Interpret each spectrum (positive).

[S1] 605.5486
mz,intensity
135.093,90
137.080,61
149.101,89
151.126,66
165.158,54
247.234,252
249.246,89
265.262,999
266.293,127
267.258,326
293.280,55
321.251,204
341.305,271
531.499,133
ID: Ion formula probably C39H73O4+. RT 28.6 min.

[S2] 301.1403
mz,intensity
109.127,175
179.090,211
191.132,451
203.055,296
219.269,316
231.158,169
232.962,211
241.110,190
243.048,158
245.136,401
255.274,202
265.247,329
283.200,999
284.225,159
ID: Ion formula probably C16H22NaO4+. This scan alone may not settle the call. RT 29.4 min.

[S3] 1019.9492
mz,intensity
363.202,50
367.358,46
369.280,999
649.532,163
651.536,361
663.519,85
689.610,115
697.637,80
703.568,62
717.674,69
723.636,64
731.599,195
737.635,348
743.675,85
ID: Ion formula probably C72H123O2+. This scan alone may not settle the call. RT 29.1 min.

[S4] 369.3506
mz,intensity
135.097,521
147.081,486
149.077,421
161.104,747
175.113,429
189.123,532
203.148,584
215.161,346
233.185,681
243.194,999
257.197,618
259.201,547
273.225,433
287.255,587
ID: Ion formula C27H45+; adduct and structure open. This scan alone may not settle the call. Some main peaks are unassigned, so the spectrum may be mixed. RT 29.0 min.

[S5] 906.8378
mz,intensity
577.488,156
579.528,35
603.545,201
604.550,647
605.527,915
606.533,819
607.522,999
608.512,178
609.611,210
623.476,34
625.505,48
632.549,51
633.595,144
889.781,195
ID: Ion formula C57H110NO6+; adduct and structure open. The selected precursor is its M+2 isotope peak. RT 28.8 min.

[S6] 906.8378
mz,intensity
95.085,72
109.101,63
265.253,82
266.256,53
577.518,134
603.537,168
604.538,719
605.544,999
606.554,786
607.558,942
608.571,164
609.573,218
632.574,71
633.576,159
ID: Ion formula probably C57H110NO6+. The selected precursor is its M+2 isotope peak. RT 28.8 min.

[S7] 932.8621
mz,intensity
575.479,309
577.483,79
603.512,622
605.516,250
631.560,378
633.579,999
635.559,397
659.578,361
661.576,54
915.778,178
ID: Ion formula probably C59H114NO6+. RT 29.3 min.

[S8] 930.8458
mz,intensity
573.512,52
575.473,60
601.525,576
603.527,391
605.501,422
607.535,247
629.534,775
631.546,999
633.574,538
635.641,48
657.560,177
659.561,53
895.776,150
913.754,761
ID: Ion formula C59H112NO6+; adduct and structure open. RT 28.8 min.

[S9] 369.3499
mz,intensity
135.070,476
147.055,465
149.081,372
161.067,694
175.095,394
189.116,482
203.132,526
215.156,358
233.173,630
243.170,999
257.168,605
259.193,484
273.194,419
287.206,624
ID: Ion formula C27H45+; adduct and structure open. This scan alone may not settle the call. Some main peaks are unassigned, so the spectrum may be mixed. RT 29.1 min.

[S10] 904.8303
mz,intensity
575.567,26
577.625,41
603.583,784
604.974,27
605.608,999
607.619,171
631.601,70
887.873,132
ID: Ion formula probably C57H110NO6+. This scan alone may not settle the call. RT 28.7 min.

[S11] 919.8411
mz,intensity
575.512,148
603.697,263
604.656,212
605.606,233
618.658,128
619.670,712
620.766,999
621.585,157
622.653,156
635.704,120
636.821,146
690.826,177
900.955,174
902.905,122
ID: Ion formula probably C57H111N2O6+. This ion alone may not settle the call. RT 28.6 min.

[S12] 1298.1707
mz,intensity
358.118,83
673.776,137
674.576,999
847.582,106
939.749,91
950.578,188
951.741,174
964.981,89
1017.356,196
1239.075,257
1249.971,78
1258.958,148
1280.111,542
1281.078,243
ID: Ion formula probably C90H153O4+. This ion alone may not settle the call. Some main peaks are unassigned, so the spectrum may be mixed. RT 29.2 min.

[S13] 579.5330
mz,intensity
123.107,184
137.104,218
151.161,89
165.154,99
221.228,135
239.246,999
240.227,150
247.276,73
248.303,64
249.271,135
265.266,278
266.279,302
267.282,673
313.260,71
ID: Ion formula C37H71O4+; adduct and structure open. This scan alone may not settle the call. RT 28.7 min.

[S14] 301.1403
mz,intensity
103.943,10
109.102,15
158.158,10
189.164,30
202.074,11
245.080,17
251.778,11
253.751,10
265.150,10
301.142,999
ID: Ion C16H22NaO4+, likely [M+Na]+ of C16H22O4; structure open. RT 29.0 min.

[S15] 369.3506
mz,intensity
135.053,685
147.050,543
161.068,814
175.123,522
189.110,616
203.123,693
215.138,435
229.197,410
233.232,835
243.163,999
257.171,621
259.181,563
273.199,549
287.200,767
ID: Ion formula C27H45+; adduct and structure open. This scan alone may not settle the call. Some main peaks are unassigned, so the spectrum may be mixed. RT 28.7 min.

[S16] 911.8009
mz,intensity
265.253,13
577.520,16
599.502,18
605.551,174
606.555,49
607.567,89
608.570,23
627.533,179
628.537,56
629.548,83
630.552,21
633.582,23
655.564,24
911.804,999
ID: Ion C57H108NaO6+, likely [M+Na]+ of C57H108O6; structure open. Class: Glycerolipids. Confidence 0.87. RT 29.2 min.
Annotated peaks: 265.253 C18H33O+; 577.520 C37H69O4+; 599.502 C37H68NaO4+; 605.551 C39H73O4+; 607.567 C39H75O4+; 627.533 C39H72NaO4+; 633.582 C41H77O4+; 655.564 C41H76NaO4+; 911.804 precursor

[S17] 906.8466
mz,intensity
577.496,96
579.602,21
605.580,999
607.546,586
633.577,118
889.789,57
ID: Ion formula probably C57H112NO6+. RT 29.3 min.

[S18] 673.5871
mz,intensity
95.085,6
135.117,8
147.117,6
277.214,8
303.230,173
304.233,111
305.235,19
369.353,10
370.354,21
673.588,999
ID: Ion C45H78NaO2+, likely [M+Na]+ of C45H78O2; structure open. Class: Steroids and steroid derivatives. This scan alone may not settle the call. Confidence 0.76. RT 28.9 min.
Annotated peaks: 135.117 C10H15+; 277.214 C16H30NaO2+; 303.230 C18H32NaO2+; 369.353 C27H45+; 673.588 precursor

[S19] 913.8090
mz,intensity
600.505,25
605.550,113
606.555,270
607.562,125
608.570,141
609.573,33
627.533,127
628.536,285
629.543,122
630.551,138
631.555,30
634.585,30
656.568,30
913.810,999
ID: No confident formula. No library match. RT 29.3 min.

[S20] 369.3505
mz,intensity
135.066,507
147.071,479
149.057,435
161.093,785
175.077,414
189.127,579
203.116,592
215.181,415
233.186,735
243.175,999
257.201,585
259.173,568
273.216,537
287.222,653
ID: Ion formula C27H45+; adduct and structure open. This scan alone may not settle the call. Some main peaks are unassigned, so the spectrum may be mixed. RT 29.3 min.

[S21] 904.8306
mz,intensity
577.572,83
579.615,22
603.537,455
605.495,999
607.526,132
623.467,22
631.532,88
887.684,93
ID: Ion formula C57H110NO6+; adduct and structure open. Some main peaks are unassigned, so the spectrum may be mixed. RT 28.9 min.

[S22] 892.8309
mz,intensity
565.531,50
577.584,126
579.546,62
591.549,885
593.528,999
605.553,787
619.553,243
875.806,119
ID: Ion formula C56H110NO6+; adduct and structure open. This scan alone may not settle the call. Some main peaks are unassigned, so the spectrum may be mixed. RT 28.8 min.

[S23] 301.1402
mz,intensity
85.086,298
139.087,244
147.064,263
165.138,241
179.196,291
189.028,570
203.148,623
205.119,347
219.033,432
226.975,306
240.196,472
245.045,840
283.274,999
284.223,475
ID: Ion formula C16H22NaO4+; adduct and structure open. This scan alone may not settle the call. Some main peaks are unassigned, so the spectrum may be mixed. RT 28.9 min.

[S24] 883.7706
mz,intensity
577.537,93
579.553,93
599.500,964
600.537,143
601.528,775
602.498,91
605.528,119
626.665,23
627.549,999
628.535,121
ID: Ion formula C55H104NaO6+; adduct and structure open. This scan alone may not settle the call. RT 28.8 min.

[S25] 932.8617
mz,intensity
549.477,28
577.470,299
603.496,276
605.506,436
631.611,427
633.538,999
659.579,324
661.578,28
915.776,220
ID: Ion formula probably C59H114NO6+. RT 29.2 min.

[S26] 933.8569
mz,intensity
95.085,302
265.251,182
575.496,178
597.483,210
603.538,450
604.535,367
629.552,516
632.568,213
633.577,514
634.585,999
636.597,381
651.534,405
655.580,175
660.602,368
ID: Ion formula probably C58H113N2O6+. This scan alone may not settle the call. RT 29.0 min.

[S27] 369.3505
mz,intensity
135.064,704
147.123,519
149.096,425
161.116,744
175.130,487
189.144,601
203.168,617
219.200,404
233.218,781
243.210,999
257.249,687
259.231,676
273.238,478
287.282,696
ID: Ion formula probably C27H45+. Some main peaks are unassigned, so the spectrum may be mixed. RT 28.8 min.

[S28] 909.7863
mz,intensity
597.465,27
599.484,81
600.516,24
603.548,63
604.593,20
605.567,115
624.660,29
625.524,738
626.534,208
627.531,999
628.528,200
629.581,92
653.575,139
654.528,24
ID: Ion formula C57H106NaO6+; adduct and structure open. This scan alone may not settle the call. RT 28.9 min.

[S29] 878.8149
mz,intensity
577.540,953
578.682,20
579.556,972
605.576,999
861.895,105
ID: Ion formula C55H108NO6+; adduct and structure open. This scan alone may not settle the call. RT 28.7 min.

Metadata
Instrument: LTQ Velos ETD
This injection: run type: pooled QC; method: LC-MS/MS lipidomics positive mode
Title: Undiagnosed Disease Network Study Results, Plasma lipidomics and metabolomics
